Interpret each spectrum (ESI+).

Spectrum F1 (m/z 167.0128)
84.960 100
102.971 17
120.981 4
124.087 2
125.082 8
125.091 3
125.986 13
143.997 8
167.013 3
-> Probably not a sample metabolite as such: calcium adduct ion, CaC5H7N2O2+. (p = 0.89). RT 8.8 min.

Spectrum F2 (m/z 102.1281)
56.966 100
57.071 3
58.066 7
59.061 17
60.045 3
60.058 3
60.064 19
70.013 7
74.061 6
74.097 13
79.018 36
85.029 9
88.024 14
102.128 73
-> Best ion formula, uncertain: C6H16N+. Much of the strong signal is not assigned to this ion. RT 8.8 min.

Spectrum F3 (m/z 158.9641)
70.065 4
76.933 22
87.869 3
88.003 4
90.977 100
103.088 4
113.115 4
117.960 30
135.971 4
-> Likely inorganic or metal-containing ion. (p = 0.80). RT 8.8 min.

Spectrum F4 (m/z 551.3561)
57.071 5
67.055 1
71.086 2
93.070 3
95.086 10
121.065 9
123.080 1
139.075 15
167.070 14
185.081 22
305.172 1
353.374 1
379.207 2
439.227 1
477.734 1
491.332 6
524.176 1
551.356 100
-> Likely formula C29H52O8 ([M+Na]+, ion C29H52NaO8+). (p = 0.86). RT 8.8 min.
Peak formulas, by exact mass: m/z 57.071 C4H9+; m/z 67.055 C5H7+; m/z 71.086 C5H11+; m/z 93.070 C7H9+; m/z 95.086 C7H11+; m/z 121.065 C8H9O+; m/z 123.080 C8H11O+; m/z 139.075 C8H11O2+; m/z 167.070 C9H11O3+; m/z 185.081 C9H13O4+; m/z 305.172 C16H26NaO4+; m/z 491.332 C27H48NaO6+ (loss of C2H4O2); m/z 551.356 C29H52NaO8+ (precursor)

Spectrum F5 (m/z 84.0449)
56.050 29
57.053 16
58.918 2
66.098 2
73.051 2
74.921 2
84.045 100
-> Best ion formula, uncertain: C4H6NO+. This scan alone may not settle the call. (p = 0.81). RT 8.9 min.
Peak formulas, by exact mass: m/z 56.050 C3H6N+ (loss of CO); m/z 84.045 C4H6NO+ (precursor)

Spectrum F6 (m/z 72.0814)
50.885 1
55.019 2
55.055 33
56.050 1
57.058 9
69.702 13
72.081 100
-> Best ion formula, uncertain: C4H10N+. (p = 0.87). RT 8.9 min.
Peak formulas, by exact mass: m/z 55.055 C4H7+ (loss of NH3); m/z 56.050 C3H6N+ (loss of CH4); m/z 72.081 C4H10N+ (precursor)

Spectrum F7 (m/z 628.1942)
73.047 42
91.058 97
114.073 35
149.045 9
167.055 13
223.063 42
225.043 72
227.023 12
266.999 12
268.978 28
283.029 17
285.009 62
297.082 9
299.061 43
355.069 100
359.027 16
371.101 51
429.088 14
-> Likely siloxane background ion. (p = 0.95). RT 8.9 min.

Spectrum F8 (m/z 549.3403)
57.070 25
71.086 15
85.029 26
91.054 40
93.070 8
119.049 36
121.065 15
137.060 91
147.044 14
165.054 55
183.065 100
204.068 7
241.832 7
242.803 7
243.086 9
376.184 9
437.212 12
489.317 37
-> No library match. No confident formula. Neutral losses: C2H4O2 to 489.317. Low-mass fragments fit 93.070 C7H9+, 91.054 C7H7+, 85.029 C4H5O2+, 71.086 C5H11+, 57.070 C4H9+. Often a marker: 91.054 (benzyl or tropylium); isomers are possible. RT 8.9 min.

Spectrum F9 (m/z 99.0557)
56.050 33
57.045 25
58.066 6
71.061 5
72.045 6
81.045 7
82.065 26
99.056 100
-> Best ion formula, uncertain: C4H7N2O+. (p = 0.68). RT 8.9 min.
Peak formulas, by exact mass: m/z 56.050 C3H6N+ (loss of HNCO); m/z 57.045 C2H5N2+ (loss of C2H2O); m/z 71.061 C3H7N2+ (loss of CO); m/z 72.045 C3H6NO+ (loss of HCN); m/z 81.045 C4H5N2+ (loss of H2O); m/z 99.056 C4H7N2O+ (precursor)

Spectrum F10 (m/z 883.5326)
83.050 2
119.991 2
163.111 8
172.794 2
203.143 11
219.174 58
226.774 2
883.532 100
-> Best ion formula, uncertain: C52H76NaO10+. Another ion of the same compound would help confirm this. (p = 0.73). RT 8.9 min.
Peak formulas, by exact mass: m/z 83.050 C5H7O+; m/z 163.111 C11H15O+; m/z 203.143 C14H19O+; m/z 883.532 C52H76NaO10+ (precursor)

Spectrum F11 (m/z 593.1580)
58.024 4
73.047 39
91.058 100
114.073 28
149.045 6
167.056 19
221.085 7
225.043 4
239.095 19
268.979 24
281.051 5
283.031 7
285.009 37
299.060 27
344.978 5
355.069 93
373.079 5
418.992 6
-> Likely siloxane background ion. (p = 0.95). RT 8.9 min.

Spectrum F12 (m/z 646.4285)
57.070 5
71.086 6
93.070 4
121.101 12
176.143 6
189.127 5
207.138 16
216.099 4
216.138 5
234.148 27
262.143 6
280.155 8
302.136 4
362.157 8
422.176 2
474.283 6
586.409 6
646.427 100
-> Best ion formula, uncertain: C35H61NNaO8+. This scan alone may not settle the call. (p = 0.65). RT 9.0 min.
Peak formulas, by exact mass: m/z 57.070 C4H9+; m/z 71.086 C5H11+; m/z 93.070 C7H9+; m/z 121.101 C9H13+; m/z 176.143 C12H18N+; m/z 207.138 C13H19O2+; m/z 216.099 C11H15NNaO2+; m/z 302.136 C15H21NNaO4+; m/z 362.157 C17H25NNaO6+; m/z 422.176 C19H29NNaO8+; m/z 474.283 C25H41NNaO6+; m/z 586.409 C33H57NNaO6+ (loss of C2H4O2); m/z 646.427 C35H61NNaO8+ (precursor)

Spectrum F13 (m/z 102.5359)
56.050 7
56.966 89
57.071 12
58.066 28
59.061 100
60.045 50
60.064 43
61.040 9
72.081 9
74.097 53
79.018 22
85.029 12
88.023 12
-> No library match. No confident formula. RT 9.0 min.

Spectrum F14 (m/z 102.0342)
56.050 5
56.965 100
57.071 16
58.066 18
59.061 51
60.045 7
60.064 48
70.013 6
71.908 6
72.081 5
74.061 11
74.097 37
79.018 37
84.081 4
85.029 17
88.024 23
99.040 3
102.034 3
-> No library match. No confident formula. RT 9.1 min.

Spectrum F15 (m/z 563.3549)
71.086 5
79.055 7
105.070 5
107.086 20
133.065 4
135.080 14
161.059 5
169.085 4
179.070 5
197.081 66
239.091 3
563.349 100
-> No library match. Ranked ion formulas (unconfirmed): C30H52NaO8+ 0.33; C27H51N2O10+ 0.17; C32H51O8+ 0.14. Low-mass fragments fit 107.086 C8H11+, 105.070 C8H9+, 79.055 C6H7+, 71.086 C5H11+. RT 9.1 min.

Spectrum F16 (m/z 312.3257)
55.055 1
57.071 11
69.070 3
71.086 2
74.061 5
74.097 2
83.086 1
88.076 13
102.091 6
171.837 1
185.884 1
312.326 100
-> [M+H]+ of C20H41NO; a weak lead is Icosanamide, CCCCCCCCCCCCCCCCCCCC(N)=O or something close to it. Likely class: Fatty Acyls. (p = 0.52). RT 9.1 min.
Chance of each structure for C20H41NO [M+H]+: Icosanamide, CCCCCCCCCCCCCCCCCCCC(N)=O, p=0.35; none of these, p=0.65
Peak formulas, by exact mass: m/z 55.055 C4H7+; m/z 57.071 C4H9+; m/z 69.070 C5H9+; m/z 71.086 C5H11+; m/z 74.061 C3H8NO+; m/z 74.097 C4H12N+; m/z 83.086 C6H11+; m/z 88.076 C4H10NO+; m/z 102.091 C5H12NO+; m/z 312.326 C20H42NO+ (precursor)

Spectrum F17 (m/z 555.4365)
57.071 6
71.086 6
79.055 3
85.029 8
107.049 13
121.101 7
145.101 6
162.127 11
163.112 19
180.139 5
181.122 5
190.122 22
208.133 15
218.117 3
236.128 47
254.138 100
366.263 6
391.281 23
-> Best ion formula, uncertain: C31H59N2O6+. (p = 0.57). RT 9.1 min.
Peak formulas, by exact mass: m/z 57.071 C4H9+; m/z 71.086 C5H11+; m/z 85.029 C4H5O2+; m/z 107.049 C7H7O+; m/z 121.101 C9H13+; m/z 145.101 C11H13+; m/z 162.127 C11H16N+; m/z 163.112 C11H15O+; m/z 180.139 C11H18NO+; m/z 181.122 C11H17O2+; m/z 190.122 C12H16NO+; m/z 208.133 C12H18NO2+; m/z 236.128 C13H18NO3+; m/z 254.138 C13H20NO4+; m/z 366.263 C21H36NO4+; m/z 391.281 C19H39N2O6+

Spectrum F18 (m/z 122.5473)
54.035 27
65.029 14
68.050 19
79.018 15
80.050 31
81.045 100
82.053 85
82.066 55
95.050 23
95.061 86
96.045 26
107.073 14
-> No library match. No confident formula. RT 9.1 min.

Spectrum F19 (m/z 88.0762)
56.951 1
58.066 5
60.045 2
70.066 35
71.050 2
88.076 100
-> Likely formula C4H9NO ([M+H]+, ion C4H10NO+). (p = 0.80). RT 9.1 min.
Chance of each structure for C4H9NO [M+H]+: 2-methylazetidin-2-ol, CC1(O)CCN1, p=0.06; 3-aminobut-3-en-2-ol, C=C(N)C(C)O, p=0.05; 1-imino-2-methylpropan-2-ol, CC(C)(O)C=N, p=0.03; none of these, p=0.86
Peak formulas, by exact mass: m/z 58.066 C3H8N+ (loss of CH2O); m/z 60.045 C2H6NO+ (loss of C2H4); m/z 70.066 C4H8N+ (loss of H2O); m/z 71.050 C4H7O+ (loss of NH3); m/z 88.076 C4H10NO+ (precursor)

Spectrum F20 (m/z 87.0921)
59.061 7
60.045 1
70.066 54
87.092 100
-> [M+H]+ of C4H10N2; best candidate, uncertain: Piperazine, C1CNCCN1. (p = 0.69). RT 9.1 min.
Chance of each structure for C4H10N2 [M+H]+: Piperazine, C1CNCCN1, p=0.69; pyrrolidin-3-amine, NC1CCNC1, p=0.04; none of these, p=0.27
Peak formulas, by exact mass: m/z 59.061 C2H7N2+ (loss of C2H4); m/z 70.066 C4H8N+ (loss of NH3); m/z 87.092 C4H11N2+ (precursor)

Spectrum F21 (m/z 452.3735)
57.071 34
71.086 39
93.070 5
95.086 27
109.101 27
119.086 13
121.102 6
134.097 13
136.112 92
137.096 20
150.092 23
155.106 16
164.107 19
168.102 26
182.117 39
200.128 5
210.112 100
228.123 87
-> Best ion formula, uncertain: C27H50NO4+. Likely class: Fatty Acyls. (p = 0.76). RT 9.1 min.
Peak formulas, by exact mass: m/z 57.071 C4H9+; m/z 71.086 C5H11+; m/z 93.070 C7H9+; m/z 95.086 C7H11+; m/z 109.101 C8H13+; m/z 119.086 C9H11+; m/z 121.102 C9H13+; m/z 134.097 C9H12N+; m/z 136.112 C9H14N+; m/z 137.096 C9H13O+; m/z 150.092 C9H12NO+; m/z 155.106 C9H15O2+; m/z 164.107 C10H14NO+; m/z 168.102 C9H14NO2+; m/z 182.117 C10H16NO2+; m/z 200.128 C10H18NO3+; m/z 210.112 C11H16NO3+; m/z 228.123 C11H18NO4+

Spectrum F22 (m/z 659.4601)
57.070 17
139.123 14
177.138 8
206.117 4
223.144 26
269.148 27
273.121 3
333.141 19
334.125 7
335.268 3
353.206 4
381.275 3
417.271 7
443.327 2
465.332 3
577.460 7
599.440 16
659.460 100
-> Best ion formula, uncertain: C36H64N2NaO7+. (p = 0.59). RT 9.1 min.
Peak formulas, by exact mass: m/z 57.070 C4H9+; m/z 139.123 C8H15N2+; m/z 177.138 C11H17N2+; m/z 223.144 C12H19N2O2+; m/z 273.121 C13H18N2NaO3+; m/z 417.271 C22H38N2NaO4+; m/z 599.440 C34H60N2NaO5+ (loss of C2H4O2); m/z 659.460 C36H64N2NaO7+ (precursor)

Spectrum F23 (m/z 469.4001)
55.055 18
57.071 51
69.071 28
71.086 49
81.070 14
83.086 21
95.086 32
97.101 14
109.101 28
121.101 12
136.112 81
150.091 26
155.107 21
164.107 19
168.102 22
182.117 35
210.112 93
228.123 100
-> Best ion formula, uncertain: C27H53N2O4+. (p = 0.56). RT 9.1 min.
Peak formulas, by exact mass: m/z 55.055 C4H7+; m/z 57.071 C4H9+; m/z 69.071 C5H9+; m/z 71.086 C5H11+; m/z 81.070 C6H9+; m/z 83.086 C6H11+; m/z 95.086 C7H11+; m/z 97.101 C7H13+; m/z 109.101 C8H13+; m/z 121.101 C9H13+; m/z 136.112 C9H14N+; m/z 150.091 C9H12NO+; m/z 155.107 C9H15O2+; m/z 164.107 C10H14NO+; m/z 168.102 C9H14NO2+; m/z 182.117 C10H16NO2+; m/z 210.112 C11H16NO3+; m/z 228.123 C11H18NO4+

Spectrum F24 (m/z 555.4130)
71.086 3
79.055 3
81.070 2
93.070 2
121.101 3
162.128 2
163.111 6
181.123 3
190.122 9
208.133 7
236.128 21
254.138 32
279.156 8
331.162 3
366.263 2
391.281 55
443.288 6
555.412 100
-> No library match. No confident formula. Low-mass fragments fit 79.055 C6H7+, 71.086 C5H11+. RT 9.2 min.

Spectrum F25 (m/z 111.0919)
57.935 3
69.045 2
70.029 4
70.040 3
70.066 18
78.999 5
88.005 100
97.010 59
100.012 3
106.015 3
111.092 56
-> Best ion formula, uncertain: C6H11N2+. The call may need more than this one scan. Much of the strong signal is not assigned to this ion. RT 9.2 min.

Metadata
Acquired on: Q Exactive Plus
Material: backyard soil
Method: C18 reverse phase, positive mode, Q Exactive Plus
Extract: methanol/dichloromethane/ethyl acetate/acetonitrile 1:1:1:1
Setting: city: Spring
State: TX
Data set: Universtiy of Oklahoma USA soils 2019
Tags: soil, citizen science
